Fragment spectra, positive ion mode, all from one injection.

MsmsSpectrum(spectrum="S1", precursor=504.3422, z="1+", data=[(55.054,0.034),(56.050,0.033),(57.069,0.068,"C4H9+"),(60.080,0.040,"C3H10N+"),(71.072,0.028),(71.086,0.023),(83.085,0.035),(86.097,0.452,"C5H12N+"),(98.096,0.025),(104.106,1.000,"C5H14NO+"),(105.108,0.022),(116.106,0.021),(124.999,0.131),(146.982,0.052,"C2H5NaO4P+"),(166.061,0.032),(184.073,0.292),(195.058,0.027),(445.269,0.025),(446.269,0.023)])
Annotation: Likely the lipid LPC O-16:0 (C24H52NO6P, [M+Na]+). (p = 0.72). Retention time: 213 s.

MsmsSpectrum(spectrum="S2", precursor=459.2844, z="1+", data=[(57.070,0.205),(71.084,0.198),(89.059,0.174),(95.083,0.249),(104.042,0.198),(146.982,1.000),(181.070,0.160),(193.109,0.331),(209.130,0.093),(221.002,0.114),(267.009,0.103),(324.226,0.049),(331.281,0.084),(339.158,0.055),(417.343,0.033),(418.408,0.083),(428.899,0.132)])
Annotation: By mass alone: 89.059 C4H9O2+, 57.070 C4H9+. Formula: undetermined. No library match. Retention time: 229 s.

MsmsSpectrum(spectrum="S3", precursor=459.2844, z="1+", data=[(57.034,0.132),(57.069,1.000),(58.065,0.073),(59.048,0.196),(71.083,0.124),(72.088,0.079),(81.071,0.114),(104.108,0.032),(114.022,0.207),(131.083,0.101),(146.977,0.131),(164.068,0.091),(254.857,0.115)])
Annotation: By mass alone: 59.048 C3H7O+, 58.065 C3H8N+, 57.069 C4H9+, 57.034 C3H5O+. Ranked ion formulas (unconfirmed): C26H39N2O5+ 0.12. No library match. Retention time: 230 s.

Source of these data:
Sample origin: Tunicata
Mass spectrometer: 6545 Q-TOF LC/MS
Preparation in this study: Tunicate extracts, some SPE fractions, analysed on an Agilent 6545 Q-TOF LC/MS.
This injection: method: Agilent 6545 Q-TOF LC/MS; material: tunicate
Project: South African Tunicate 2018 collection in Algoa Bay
